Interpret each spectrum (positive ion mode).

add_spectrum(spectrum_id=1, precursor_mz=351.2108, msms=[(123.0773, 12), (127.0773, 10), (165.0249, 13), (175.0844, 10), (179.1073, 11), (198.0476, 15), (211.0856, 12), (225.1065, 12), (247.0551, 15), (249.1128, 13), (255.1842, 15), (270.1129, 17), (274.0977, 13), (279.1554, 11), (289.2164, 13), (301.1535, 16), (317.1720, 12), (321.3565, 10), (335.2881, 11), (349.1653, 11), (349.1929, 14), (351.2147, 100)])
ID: Ion formula probably C18H32NaO5+. This ion alone may not settle the call. RT = 264 s

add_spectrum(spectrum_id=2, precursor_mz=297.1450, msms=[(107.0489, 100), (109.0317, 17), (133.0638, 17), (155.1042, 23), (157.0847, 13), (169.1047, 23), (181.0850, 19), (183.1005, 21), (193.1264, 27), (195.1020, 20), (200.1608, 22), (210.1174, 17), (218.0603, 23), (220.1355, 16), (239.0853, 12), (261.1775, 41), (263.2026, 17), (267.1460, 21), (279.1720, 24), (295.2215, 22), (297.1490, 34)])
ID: Ion formula probably C19H21O3+. A better scan would help confirm this. Some main peaks are unassigned, so the spectrum may be mixed. RT = 265 s

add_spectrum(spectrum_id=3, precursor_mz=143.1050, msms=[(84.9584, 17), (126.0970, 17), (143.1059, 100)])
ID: Ion formula probably C8H15O2+. A better scan would help confirm this. RT = 267 s

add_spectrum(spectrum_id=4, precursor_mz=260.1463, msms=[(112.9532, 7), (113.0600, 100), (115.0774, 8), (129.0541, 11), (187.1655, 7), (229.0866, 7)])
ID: Ion formula probably C12H22NO5+. A better scan would help confirm this. RT = 273 s.
Peak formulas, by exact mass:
m/z 113.0600 C6H9O2+
m/z 129.0541 C6H9O3+

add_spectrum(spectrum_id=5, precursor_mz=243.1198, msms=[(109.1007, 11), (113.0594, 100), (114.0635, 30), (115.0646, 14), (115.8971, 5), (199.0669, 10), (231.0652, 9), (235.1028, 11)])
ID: Ion formula probably C12H19O5+. This ion alone may not settle the call. RT = 273 s.
Peak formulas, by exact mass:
m/z 109.1007 C8H13+
m/z 113.0594 C6H9O2+

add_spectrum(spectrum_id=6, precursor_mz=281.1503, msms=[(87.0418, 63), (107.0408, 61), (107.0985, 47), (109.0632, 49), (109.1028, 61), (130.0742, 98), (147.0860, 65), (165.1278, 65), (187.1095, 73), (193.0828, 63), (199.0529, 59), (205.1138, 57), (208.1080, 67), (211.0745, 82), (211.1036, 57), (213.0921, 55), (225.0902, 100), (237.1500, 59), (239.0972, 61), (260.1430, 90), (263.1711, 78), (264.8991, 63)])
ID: Ion formula probably C19H21O2+. A better scan would help confirm this. Some main peaks are unassigned, so the spectrum may be mixed. RT = 274 s

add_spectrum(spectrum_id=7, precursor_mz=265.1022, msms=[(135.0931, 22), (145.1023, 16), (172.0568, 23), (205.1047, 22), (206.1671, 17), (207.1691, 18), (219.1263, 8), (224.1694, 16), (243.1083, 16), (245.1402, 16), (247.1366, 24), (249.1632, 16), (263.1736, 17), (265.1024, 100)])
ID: Ion formula probably C12H18NaO5+. This ion alone may not settle the call. RT = 275 s

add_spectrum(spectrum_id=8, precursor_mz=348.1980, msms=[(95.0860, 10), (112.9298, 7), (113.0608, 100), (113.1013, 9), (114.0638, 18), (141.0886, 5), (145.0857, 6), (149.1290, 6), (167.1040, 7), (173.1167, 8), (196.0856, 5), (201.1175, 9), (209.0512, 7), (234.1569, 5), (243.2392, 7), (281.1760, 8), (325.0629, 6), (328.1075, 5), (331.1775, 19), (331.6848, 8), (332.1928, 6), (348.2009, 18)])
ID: C16H30NO7+; most likely C16H26O7 as [M+NH4]+. No structure assigned. A better scan would help confirm this. RT = 277 s.
Peak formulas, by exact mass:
m/z 95.0860 C7H11+
m/z 113.0608 C6H9O2+
m/z 145.0857 C7H13O3+
m/z 173.1167 C9H17O3+
m/z 331.1775 C16H27O7+ (loss of NH3)
m/z 348.2009 C16H30NO7+ precursor
Ranked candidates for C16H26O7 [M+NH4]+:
Tetraethylene glycol dimethacrylate, C=C(C)C(=O)OCCOCCOCCOCCOC(=O)C(=C)C: 0.37
none of these: 0.63

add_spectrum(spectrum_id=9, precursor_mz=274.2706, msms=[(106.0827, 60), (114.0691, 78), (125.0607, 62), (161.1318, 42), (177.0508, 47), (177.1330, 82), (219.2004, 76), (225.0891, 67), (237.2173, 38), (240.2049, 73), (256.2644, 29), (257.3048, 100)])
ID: Ion formula probably C16H36NO2+. A better scan would help confirm this. RT = 278 s

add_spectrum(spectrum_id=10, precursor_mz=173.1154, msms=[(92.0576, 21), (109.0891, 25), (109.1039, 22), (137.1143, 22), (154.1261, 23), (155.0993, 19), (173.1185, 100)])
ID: Ion formula probably C9H17O3+. A better scan would help confirm this. RT = 285 s

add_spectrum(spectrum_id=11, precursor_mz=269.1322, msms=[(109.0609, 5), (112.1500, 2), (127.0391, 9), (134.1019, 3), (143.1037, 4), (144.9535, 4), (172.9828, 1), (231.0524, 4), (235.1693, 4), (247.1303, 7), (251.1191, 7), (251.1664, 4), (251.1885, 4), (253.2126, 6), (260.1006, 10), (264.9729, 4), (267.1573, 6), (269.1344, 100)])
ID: The ion is C12H22NaO5+. This ion alone may not settle the call. RT = 289 s

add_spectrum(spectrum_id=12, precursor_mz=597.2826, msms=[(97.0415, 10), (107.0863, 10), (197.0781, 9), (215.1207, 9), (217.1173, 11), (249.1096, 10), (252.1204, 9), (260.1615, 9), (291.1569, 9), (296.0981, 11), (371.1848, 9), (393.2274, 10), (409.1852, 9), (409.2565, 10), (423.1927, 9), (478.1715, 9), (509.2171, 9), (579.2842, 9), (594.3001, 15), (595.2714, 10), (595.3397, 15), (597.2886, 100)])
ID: Ion formula probably C28H46NaO12+. This ion alone may not settle the call. RT = 292 s.
Peak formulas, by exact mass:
m/z 107.0863 C8H11+
m/z 197.0781 C8H14NaO4+
m/z 371.1848 C20H28NaO5+
m/z 579.2842 C28H44NaO11+ (loss of H2O)
m/z 597.2886 C28H46NaO12+ precursor

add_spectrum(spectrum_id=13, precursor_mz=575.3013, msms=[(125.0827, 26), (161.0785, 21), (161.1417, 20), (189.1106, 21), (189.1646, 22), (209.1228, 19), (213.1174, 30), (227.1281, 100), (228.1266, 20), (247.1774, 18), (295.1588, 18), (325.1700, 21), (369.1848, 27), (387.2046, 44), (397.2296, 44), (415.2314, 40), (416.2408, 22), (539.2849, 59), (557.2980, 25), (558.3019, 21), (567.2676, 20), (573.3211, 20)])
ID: Ion formula probably C28H47O12+. A better scan would help confirm this. RT = 293 s

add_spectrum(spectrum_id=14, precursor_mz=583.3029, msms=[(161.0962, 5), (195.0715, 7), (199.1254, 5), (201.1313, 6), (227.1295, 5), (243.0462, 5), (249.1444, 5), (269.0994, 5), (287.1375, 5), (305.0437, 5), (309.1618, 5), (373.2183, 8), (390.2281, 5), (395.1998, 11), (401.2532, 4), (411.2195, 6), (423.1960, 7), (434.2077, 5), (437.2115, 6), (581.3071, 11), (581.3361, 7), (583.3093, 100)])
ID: Ion formula probably C28H48NaO11+. This ion alone may not settle the call. RT = 296 s.
Peak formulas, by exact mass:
m/z 161.0962 C11H13O+
m/z 227.1295 C12H19O4+
m/z 249.1444 C13H22NaO3+
m/z 395.1998 C19H32NaO7+
m/z 423.1960 C20H32NaO8+
m/z 437.2115 C21H34NaO8+

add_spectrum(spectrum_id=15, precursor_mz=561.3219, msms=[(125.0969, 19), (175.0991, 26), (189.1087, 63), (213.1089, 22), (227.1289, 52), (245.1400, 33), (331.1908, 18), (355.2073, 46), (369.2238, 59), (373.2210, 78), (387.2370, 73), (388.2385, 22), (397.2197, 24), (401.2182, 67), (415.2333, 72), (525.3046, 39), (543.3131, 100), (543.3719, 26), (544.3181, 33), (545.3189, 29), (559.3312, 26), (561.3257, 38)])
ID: Ion formula probably C28H49O11+. RT = 298 s.
Peak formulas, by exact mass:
m/z 125.0969 C8H13O+
m/z 227.1289 C12H19O4+
m/z 245.1400 C12H21O5+
m/z 369.2238 C20H33O6+
m/z 373.2210 C19H33O7+
m/z 387.2370 C20H35O7+
m/z 397.2197 C21H33O7+
m/z 401.2182 C20H33O8+
m/z 415.2333 C21H35O8+
m/z 525.3046 C28H45O9+ (loss of 2 H2O)
m/z 543.3131 C28H47O10+ (loss of H2O)
m/z 561.3257 C28H49O11+ precursor

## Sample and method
Acquired on: maXis
Method: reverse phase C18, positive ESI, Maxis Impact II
Run type: blank
Dataset: Lululemon clothes study
Tags: clothes, beauty
MassIVE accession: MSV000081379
